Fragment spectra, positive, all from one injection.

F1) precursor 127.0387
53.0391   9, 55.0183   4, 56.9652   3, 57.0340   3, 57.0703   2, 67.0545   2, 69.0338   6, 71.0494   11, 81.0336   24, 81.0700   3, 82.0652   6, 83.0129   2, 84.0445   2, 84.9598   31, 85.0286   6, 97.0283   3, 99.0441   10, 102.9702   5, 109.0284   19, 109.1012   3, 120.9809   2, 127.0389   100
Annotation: The ion is C6H7O3+. It comes off at 3.6 min.
Peak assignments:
53.0391 C4H5+ (loss of C2H2O3)
55.0183 C3H3O+ (loss of C3H4O2)
57.0340 C3H5O+ (loss of C3H2O2)
69.0338 C4H5O+ (loss of C2H2O2)
71.0494 C4H7O+ (loss of C2O2)
81.0336 C5H5O+ (loss of CH2O2)
83.0129 C4H3O2+ (loss of C2H4O)
85.0286 C4H5O2+ (loss of C2H2O)
97.0283 C5H5O2+ (loss of CH2O)
99.0441 C5H7O2+ (loss of CO)
109.0284 C6H5O2+ (loss of H2O)
127.0389 C6H7O3+ (precursor)

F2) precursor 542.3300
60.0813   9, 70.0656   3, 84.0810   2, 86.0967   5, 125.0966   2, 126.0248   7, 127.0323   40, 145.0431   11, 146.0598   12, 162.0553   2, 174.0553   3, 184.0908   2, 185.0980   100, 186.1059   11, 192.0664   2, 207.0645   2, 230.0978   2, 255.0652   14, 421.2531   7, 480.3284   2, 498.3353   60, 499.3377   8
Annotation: By mass alone: 86.0967 C5H12N+, 60.0813 C3H10N+. It comes off at 3.6 min.

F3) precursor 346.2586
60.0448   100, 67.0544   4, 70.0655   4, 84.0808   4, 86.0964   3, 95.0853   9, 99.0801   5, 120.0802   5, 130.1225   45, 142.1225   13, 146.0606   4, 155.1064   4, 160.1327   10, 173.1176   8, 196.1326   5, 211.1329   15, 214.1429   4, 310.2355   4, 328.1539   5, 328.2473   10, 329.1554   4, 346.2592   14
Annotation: Ion C18H36NO5+, likely [M+H]+ of C18H35NO5; structure open. A better scan would help confirm this. It comes off at 3.7 min.
Peak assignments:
60.0448 C2H6NO+
84.0808 C5H10N+
95.0853 C7H11+
99.0801 C6H11O+
120.0802 C8H10N+
130.1225 C7H16NO+
142.1225 C8H16NO+
160.1327 C8H18NO2+
173.1176 C9H17O3+
214.1429 C11H20NO3+
328.2473 C18H34NO4+ (loss of H2O)
346.2592 C18H36NO5+ (precursor)

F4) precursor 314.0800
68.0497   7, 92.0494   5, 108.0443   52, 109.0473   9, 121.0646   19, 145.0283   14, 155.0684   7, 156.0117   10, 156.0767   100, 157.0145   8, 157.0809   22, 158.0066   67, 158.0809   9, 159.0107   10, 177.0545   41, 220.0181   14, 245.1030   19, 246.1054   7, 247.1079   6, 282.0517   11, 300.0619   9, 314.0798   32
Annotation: By mass alone: 158.0809 C7H12NO3+, 156.0767 C6H10N3O2+, 121.0646 C8H9O+, 108.0443 C6H6NO+, 92.0494 C6H6N+, 68.0497 C4H6N+. It comes off at 3.7 min.

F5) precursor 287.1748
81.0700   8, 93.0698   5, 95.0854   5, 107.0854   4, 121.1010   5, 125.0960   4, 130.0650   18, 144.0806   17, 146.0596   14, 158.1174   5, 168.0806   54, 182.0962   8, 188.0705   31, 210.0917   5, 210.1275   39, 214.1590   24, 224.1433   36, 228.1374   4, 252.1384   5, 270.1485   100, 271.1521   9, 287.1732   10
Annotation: [M+H]+ of C17H22N2O2, probably CCCCCC1NC(C(=O)O)Cc2c1[nH]c1ccccc21. It comes off at 3.7 min.
Peak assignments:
81.0700 C6H9+
93.0698 C7H9+
95.0854 C7H11+
107.0854 C8H11+
121.1010 C9H13+
130.0650 C9H8N+ indolylmethyl (quinolinium)
144.0806 C10H10N+
146.0596 C9H8NO+
158.1174 C8H16NO2+
168.0806 C12H10N+
182.0962 C13H12N+
188.0705 C11H10NO2+ (loss of C6H13N)
210.0917 C14H12NO+ (loss of C3H11NO)
210.1275 C15H16N+ (loss of C2H7NO2)
214.1590 C15H20N+ (loss of C2H3NO2)
224.1433 C16H18N+ (loss of CH5NO2)
252.1384 C17H18NO+ (loss of H2O + NH3)
270.1485 C17H20NO2+ (loss of NH3)
287.1732 C17H23N2O2+ (precursor)
Structure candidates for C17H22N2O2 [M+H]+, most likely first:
CCCCCC1NC(C(=O)O)Cc2c1[nH]c1ccccc21 (0.70)
something else (0.30)

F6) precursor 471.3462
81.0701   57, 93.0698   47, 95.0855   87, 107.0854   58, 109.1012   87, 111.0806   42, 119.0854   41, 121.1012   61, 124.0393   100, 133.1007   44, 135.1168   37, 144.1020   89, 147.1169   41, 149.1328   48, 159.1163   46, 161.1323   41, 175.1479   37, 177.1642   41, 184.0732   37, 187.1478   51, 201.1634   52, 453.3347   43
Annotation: Neutral losses: H2O to 453.3347. By mass alone: 161.1323 C12H17+, 159.1163 C12H15+, 149.1328 C11H17+, 147.1169 C11H15+, 144.1020 C7H14NO2+, 135.1168 C10H15+, 133.1007 C10H13+, 124.0393 C6H6NO2+, 121.1012 C9H13+, 119.0854 C9H11+, 111.0806 C7H11O+, 109.1012 C8H13+, 107.0854 C8H11+, 95.0855 C7H11+, 93.0698 C7H9+, 81.0701 C6H9+. It comes off at 3.7 min.

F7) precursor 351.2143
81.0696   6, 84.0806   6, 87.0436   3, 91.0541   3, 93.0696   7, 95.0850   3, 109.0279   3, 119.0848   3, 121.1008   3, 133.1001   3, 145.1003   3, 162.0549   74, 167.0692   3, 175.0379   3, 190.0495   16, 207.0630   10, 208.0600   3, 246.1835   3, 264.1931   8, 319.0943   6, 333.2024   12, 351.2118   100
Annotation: By mass alone: 93.0696 C7H9+, 84.0806 C5H10N+, 81.0696 C6H9+. It comes off at 3.7 min.

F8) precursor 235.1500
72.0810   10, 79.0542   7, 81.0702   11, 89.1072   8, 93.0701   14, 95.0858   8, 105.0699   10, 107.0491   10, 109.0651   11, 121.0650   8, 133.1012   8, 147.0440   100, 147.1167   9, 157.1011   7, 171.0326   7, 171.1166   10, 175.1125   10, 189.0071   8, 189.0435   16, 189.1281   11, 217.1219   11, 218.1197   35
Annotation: By mass alone: 157.1011 C12H13+, 147.1167 C11H15+, 133.1012 C10H13+, 105.0699 C8H9+, 95.0858 C7H11+, 93.0701 C7H9+, 81.0702 C6H9+, 79.0542 C6H7+. It comes off at 3.7 min.

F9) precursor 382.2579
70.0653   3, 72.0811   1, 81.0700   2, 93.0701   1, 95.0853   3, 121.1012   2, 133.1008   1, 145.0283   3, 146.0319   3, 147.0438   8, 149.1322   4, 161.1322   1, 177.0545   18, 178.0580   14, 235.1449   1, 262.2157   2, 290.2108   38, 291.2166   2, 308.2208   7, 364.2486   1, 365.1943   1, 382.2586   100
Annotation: Tentative composition C21H36NO5+. It comes off at 3.8 min.
Peak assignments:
70.0653 C4H8N+
81.0700 C6H9+
95.0853 C7H11+
121.1012 C9H13+
145.0283 C9H5O2+
147.0438 C9H7O2+
149.1322 C11H17+
177.0545 C10H9O3+
262.2157 C17H28NO+
290.2108 C18H28NO2+ (loss of C3H8O3)
308.2208 C18H30NO3+ (loss of C3H6O2)
382.2586 C21H36NO5+ (precursor)

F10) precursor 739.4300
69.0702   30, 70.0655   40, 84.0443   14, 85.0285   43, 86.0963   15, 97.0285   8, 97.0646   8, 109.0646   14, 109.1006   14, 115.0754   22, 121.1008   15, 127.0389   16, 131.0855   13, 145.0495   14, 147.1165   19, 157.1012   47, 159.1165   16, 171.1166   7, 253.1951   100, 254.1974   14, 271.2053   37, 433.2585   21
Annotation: By mass alone: 171.1166 C13H15+, 159.1165 C12H15+, 157.1012 C12H13+, 147.1165 C11H15+, 145.0495 C6H9O4+, 131.0855 C10H11+, 127.0389 C6H7O3+, 121.1008 C9H13+, 115.0754 C6H11O2+, 109.1006 C8H13+, 109.0646 C7H9O+, 97.0646 C6H9O+, 97.0285 C5H5O2+, 86.0963 C5H12N+, 85.0285 C4H5O2+, 84.0443 C4H6NO+, 70.0655 C4H8N+, 69.0702 C5H9+. Possible markers: 86.0963 (leucine or isoleucine immonium), 70.0655 (proline immonium). Candidate ion formulas, none certain: C45H59N2O7+ (96% of fragment height). It comes off at 3.8 min.

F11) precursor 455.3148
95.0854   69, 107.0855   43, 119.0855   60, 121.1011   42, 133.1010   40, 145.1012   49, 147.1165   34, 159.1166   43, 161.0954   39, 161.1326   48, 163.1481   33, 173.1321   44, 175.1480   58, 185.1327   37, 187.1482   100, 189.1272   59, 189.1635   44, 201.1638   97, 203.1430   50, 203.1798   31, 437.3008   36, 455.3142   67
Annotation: By mass alone: 173.1321 C13H17+, 163.1481 C12H19+, 161.1326 C12H17+, 159.1166 C12H15+, 147.1165 C11H15+, 145.1012 C11H13+, 133.1010 C10H13+, 121.1011 C9H13+, 119.0855 C9H11+, 107.0855 C8H11+, 95.0854 C7H11+. It comes off at 3.8 min.

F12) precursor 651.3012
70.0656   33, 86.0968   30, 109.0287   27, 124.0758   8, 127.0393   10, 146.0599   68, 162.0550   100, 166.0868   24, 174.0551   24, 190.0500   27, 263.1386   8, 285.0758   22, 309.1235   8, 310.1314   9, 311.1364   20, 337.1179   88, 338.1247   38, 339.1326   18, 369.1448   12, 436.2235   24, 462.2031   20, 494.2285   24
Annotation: Tentative composition C34H43N4O9+. This ion alone may not settle the call. It comes off at 3.8 min.
Peak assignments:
70.0656 C4H8N+
86.0968 C5H12N+
109.0287 C6H5O2+
124.0758 C7H10NO+
127.0393 C6H7O3+
146.0599 C9H8NO+
162.0550 C9H8NO2+
166.0868 C9H12NO2+
174.0551 C10H8NO2+
190.0500 C10H8NO3+
263.1386 C14H19N2O3+
309.1235 C18H17N2O3+
311.1364 C15H21NO6+•
337.1179 C19H17N2O4+
338.1247 C19H18N2O4+•
339.1326 C19H19N2O4+
369.1448 C20H21N2O5+
436.2235 C25H30N3O4+
462.2031 C26H28N3O5+
494.2285 C27H32N3O6+

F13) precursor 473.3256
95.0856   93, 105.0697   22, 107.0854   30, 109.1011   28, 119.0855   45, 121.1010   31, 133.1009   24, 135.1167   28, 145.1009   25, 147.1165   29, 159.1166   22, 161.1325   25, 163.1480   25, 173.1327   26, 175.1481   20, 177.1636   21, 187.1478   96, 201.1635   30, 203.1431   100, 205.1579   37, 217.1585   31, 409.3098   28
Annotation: Neutral losses: CH2O2 + H2O to 409.3098. By mass alone: 173.1327 C13H17+, 163.1480 C12H19+, 161.1325 C12H17+, 159.1166 C12H15+, 147.1165 C11H15+, 145.1009 C11H13+, 135.1167 C10H15+, 133.1009 C10H13+, 121.1010 C9H13+, 119.0855 C9H11+, 109.1011 C8H13+, 107.0854 C8H11+, 105.0697 C8H9+, 95.0856 C7H11+. It comes off at 3.8 min.

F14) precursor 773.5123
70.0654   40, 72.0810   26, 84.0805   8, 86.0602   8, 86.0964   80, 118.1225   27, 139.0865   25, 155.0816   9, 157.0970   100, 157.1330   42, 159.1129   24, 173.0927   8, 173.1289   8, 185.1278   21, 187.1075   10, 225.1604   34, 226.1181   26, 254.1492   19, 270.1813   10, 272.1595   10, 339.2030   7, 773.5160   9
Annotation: Tentative composition C36H69N8O10+. It comes off at 3.9 min.
Peak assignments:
70.0654 C4H8N+
72.0810 C4H10N+
84.0805 C5H10N+
86.0602 C4H8NO+
86.0964 C5H12N+
118.1225 C6H16NO+
139.0865 C7H11N2O+
155.0816 C7H11N2O2+
157.0970 C7H13N2O2+
157.1330 C8H17N2O+
159.1129 C7H15N2O2+
173.0927 C7H13N2O3+
173.1289 C8H17N2O2+
185.1278 C9H17N2O2+
187.1075 C8H15N2O3+
225.1604 C12H21N2O2+
226.1181 C10H16N3O3+
254.1492 C12H20N3O3+
270.1813 C13H24N3O3+
272.1595 C12H22N3O4+
773.5160 C36H69N8O10+ (precursor)

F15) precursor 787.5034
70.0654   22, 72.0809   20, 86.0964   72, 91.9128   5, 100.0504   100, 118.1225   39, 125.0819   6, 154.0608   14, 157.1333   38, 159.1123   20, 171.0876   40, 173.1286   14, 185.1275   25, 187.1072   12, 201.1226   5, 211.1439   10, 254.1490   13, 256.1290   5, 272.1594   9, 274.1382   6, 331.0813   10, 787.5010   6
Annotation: By mass alone: 173.1286 C8H17N2O2+, 171.0876 C6H11N4O2+, 157.1333 C8H17N2O+, 154.0608 C6H8N3O2+, 125.0819 C5H9N4+, 118.1225 C6H16NO+, 100.0504 C3H6N3O+, 86.0964 C5H12N+, 72.0809 C4H10N+, 70.0654 C4H8N+. Possible markers: 86.0964 (leucine or isoleucine immonium), 70.0654 (proline immonium). It comes off at 3.9 min.

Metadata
Source given for the study: C57BL/6N
Mass spectrometer: Q Exactive
Latitude and longitude as deposited: 42.06 N, 87.67 W
Extract: methanol-water (1:1)
Time: post stress
Method: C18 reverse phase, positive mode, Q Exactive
Material: control food
Data set: ONR Primary - Stool
Tags: sleep, GNPS, ONR, Stool, Metabolomics
